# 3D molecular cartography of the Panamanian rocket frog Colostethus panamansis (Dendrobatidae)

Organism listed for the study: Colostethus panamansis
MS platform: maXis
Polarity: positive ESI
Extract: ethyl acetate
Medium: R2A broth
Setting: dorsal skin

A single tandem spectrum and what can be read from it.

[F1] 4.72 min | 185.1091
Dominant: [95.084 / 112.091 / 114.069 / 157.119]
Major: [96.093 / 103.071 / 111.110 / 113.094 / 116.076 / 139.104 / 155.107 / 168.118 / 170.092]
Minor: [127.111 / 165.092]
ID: Neutral losses: CH2O2 to 139.104, C2H2O3 to 111.110. No formula scored well. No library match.
